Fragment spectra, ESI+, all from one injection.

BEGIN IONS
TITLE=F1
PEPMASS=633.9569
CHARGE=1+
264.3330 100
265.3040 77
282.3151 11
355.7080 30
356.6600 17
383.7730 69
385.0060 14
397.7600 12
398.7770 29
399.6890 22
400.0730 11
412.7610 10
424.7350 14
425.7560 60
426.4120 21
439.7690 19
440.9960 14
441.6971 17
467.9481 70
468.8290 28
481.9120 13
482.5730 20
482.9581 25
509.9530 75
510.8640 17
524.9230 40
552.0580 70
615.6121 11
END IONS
Reads as inorganic or metal-containing ion. Confidence 0.65. It comes off at 2184 s.

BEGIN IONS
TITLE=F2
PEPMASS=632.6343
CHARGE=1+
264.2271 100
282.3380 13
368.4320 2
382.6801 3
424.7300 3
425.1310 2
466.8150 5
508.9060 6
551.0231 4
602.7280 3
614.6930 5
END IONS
The ion is C42H82NO2+. This scan alone may not settle the call. Much of the strong signal is not assigned to this ion. It comes off at 2184 s.

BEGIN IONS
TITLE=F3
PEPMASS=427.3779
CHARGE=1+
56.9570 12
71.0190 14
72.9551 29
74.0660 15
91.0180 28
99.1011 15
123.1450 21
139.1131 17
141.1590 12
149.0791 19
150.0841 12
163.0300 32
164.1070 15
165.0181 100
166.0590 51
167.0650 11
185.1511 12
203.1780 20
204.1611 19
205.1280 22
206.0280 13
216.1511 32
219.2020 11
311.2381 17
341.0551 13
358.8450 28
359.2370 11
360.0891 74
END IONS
Ion formula probably C26H51O4+. Much of the strong signal is not assigned to this ion. It comes off at 2184 s.

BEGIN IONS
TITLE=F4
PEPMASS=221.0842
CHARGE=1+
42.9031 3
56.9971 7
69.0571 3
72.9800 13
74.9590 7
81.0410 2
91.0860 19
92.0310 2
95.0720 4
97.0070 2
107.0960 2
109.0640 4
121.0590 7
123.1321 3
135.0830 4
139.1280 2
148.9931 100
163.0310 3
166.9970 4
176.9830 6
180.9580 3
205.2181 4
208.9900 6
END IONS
No formula scored well. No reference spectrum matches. It comes off at 2184 s.

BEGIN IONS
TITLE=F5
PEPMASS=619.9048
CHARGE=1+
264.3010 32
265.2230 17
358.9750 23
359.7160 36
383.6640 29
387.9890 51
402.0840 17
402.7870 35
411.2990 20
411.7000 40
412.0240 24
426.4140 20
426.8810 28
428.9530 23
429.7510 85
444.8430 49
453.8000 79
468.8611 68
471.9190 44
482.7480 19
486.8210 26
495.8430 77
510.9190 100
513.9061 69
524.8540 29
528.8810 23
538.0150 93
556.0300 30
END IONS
Reads as inorganic or metal-containing ion. Confidence 0.65. It comes off at 2184 s.

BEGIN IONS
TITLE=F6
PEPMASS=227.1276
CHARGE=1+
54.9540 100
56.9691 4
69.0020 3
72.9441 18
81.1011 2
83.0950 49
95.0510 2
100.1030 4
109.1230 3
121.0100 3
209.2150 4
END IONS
The ion is C12H19O4+. This scan alone may not settle the call. Much of the strong signal is not assigned to this ion. It comes off at 2185 s.

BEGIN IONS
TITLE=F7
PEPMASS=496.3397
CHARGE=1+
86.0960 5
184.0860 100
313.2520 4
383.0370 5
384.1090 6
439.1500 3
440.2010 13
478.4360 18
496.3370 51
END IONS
Ion formula probably C24H51NO7P+. Confidence 0.53. It comes off at 2185 s.

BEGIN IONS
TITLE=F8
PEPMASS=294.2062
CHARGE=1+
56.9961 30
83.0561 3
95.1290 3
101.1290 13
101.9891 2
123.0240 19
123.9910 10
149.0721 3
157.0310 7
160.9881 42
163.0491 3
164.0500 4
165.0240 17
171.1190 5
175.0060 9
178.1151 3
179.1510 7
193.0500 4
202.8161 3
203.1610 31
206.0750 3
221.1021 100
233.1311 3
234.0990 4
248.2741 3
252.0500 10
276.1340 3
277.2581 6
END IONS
Ion formula probably C17H28NO3+. Much of the strong signal is not assigned to this ion. It comes off at 2185 s.

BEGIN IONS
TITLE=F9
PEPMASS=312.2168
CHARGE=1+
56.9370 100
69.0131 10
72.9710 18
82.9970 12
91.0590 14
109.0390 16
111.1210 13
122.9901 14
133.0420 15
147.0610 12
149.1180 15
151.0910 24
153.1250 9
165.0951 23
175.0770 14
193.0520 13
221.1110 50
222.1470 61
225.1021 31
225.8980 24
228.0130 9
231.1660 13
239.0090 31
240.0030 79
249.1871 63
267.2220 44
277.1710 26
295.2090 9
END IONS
Ion formula probably C17H30NO4+. Much of the strong signal is not assigned to this ion. It comes off at 2185 s.

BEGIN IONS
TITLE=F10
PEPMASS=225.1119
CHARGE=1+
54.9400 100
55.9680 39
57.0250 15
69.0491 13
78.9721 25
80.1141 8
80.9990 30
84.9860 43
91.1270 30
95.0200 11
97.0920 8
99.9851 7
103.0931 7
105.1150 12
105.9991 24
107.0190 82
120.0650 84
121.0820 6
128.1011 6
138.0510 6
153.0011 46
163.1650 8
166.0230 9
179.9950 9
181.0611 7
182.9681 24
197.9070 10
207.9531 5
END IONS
The ion is C12H17O4+. This scan alone may not settle the call. Much of the strong signal is not assigned to this ion. It comes off at 2185 s.

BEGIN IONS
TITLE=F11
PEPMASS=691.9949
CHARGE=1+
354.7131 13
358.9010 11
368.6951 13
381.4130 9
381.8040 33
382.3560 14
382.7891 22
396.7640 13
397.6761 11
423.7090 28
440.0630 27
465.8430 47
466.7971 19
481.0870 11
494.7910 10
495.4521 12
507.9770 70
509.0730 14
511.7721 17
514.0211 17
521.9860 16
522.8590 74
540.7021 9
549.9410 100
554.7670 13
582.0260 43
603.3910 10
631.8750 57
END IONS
Reads as inorganic or metal-containing ion. Confidence 0.65. It comes off at 2186 s.

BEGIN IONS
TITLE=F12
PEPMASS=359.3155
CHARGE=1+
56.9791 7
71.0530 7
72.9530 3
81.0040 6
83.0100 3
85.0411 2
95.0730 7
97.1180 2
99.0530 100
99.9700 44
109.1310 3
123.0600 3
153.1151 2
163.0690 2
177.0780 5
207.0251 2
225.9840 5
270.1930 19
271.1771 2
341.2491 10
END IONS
Ion formula probably C21H43O4+. This scan alone may not settle the call. Much of the strong signal is not assigned to this ion. It comes off at 2186 s.

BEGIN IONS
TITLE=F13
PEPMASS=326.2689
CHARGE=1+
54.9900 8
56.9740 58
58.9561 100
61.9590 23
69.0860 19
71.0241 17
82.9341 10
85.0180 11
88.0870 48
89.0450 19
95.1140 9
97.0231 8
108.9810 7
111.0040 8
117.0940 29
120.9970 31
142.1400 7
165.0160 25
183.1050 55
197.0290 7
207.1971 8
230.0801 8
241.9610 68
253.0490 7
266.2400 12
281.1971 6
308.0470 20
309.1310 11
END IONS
Ion formula probably C19H36NO3+. Much of the strong signal is not assigned to this ion. It comes off at 2186 s.

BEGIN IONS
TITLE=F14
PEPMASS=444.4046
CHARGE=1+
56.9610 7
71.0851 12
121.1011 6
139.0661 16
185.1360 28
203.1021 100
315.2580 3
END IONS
Ion formula probably C26H54NO4+. This scan alone may not settle the call. Much of the strong signal is not assigned to this ion. It comes off at 2186 s.

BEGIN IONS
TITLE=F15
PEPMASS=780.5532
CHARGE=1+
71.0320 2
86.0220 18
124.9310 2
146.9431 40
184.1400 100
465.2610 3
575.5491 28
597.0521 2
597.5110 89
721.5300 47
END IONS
The ion is C44H79NO8P+. This scan alone may not settle the call. Much of the strong signal is not assigned to this ion. It comes off at 2186 s.

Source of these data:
Sample origin: Homo sapiens
MS platform: Orbitrap Eclipse
Study design: Lipidomics of NIST SRM 1950 reference plasma was used to test a capillary LC/nanoelectrospray method on an Orbitrap Tribrid instrument. MS/MS acquisition in the Orbitrap analyzer was compared with acquisition in the quadrupole linear ion trap (QLT), each in triplicate.
This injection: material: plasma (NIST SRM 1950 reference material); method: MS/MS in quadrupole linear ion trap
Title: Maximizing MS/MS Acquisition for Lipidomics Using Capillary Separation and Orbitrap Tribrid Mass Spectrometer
